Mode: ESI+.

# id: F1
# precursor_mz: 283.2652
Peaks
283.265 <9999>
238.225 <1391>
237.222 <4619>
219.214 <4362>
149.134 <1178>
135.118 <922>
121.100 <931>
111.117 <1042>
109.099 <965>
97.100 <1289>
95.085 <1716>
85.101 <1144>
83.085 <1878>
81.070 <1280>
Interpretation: Ion C18H35O2+, likely [M+H]+ of C18H34O2; structure open. Retention time: 560 s.

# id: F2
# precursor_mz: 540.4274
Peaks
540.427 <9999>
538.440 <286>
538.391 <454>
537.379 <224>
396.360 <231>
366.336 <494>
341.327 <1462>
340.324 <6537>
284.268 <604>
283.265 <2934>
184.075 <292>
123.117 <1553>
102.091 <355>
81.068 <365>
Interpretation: Ion C31H58NO6+, likely [M+H]+ of C31H57NO6; structure open. Likely class: Fatty Acyls. (p = 0.79). Retention time: 560 s.
Possible structures for C31H57NO6 [M+H]+ (probability): CCCCCCCCCCCCCCCC(=O)OCCN1C(C)(C)CC(OC(=O)CCC(=O)O)CC1(C)C (in silico) (0.23); not listed (0.77)
Fragment ions: 102.091 C5H12NO+; 123.117 C9H15+; 184.075 C12H10NO+; 283.265 C18H35O2+; 340.324 C21H42NO2+; 366.336 C23H44NO2+ loss of C8H14O4; 540.427 C31H58NO6+ (precursor)

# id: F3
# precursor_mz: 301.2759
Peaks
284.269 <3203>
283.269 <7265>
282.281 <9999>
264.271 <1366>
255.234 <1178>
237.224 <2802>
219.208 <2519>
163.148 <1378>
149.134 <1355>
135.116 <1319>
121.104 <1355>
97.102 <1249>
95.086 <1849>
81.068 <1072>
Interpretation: Ion C18H37O3+, likely [M+H]+ of C18H36O3; structure open. Some main peaks are unassigned, so the spectrum may be mixed. Retention time: 560 s.

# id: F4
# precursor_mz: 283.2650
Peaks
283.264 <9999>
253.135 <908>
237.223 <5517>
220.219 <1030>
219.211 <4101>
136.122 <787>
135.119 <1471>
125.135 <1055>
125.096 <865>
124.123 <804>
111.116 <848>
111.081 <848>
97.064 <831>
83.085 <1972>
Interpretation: Likely the lipid FA 16:1 ethyl ester (C18H34O2, [M+H]+). (p = 0.75). Retention time: 561 s.
Fragment ions: 83.085 C6H11+; 97.064 C6H9O+ loss of C12H26O; 111.081 C7H11O+ loss of C11H24O; 111.116 C8H15+ loss of C10H20O2; 125.096 C8H13O+ loss of C10H22O; 219.211 C16H27+ loss of C2H8O2; 237.223 C16H29O+ loss of C2H6O; 283.264 C18H35O2+ (precursor)

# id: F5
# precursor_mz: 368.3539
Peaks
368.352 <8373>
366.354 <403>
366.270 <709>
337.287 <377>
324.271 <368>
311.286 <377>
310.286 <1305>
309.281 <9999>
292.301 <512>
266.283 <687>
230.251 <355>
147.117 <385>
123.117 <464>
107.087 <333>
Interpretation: Ion formula probably C23H46NO2+. (p = 0.85). Retention time: 562 s.
Fragment ions: 123.117 C9H15+; 266.283 C18H36N+ loss of C5H10O2; 292.301 C20H38N+ loss of C3H8O2; 309.281 C20H37O2+ loss of C3H9N; 368.352 C23H46NO2+ (precursor)

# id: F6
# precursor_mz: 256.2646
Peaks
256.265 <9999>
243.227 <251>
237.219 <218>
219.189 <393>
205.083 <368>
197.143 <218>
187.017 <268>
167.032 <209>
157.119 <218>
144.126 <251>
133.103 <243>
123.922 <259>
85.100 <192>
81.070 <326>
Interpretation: Ion formula probably C16H34NO+. Retention time: 563 s.

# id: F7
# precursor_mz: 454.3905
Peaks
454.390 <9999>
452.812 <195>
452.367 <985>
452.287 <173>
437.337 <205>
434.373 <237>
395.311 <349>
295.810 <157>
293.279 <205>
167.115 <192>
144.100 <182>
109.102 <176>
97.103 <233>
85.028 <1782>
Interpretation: Ion formula probably C27H52NO4+. Retention time: 563 s.

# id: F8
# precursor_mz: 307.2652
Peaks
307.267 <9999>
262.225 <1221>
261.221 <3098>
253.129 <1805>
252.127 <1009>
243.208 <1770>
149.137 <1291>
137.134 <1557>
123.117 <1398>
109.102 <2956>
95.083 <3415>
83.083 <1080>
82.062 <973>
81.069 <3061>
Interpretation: Mass differences fit C2H6O to 261.221. Small ions: 123.117 C9H15+, 109.102 C8H13+. Retention time: 563 s.

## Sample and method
Organism or sample type: Mus musculus
Mass spectrometer: maXis
Preparation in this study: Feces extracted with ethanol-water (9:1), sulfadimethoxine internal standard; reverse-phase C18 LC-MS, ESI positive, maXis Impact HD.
Time: 6 months
Extract: ethanol-water (9:1)
Genotype: Cd8a knockout
Treatment: high-fat diet
Material: feces
Health: NASH, obesity, CD8KO
Antibiotics: none
Method: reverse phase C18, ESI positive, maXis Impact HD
Strain: C57Bl/6
Study: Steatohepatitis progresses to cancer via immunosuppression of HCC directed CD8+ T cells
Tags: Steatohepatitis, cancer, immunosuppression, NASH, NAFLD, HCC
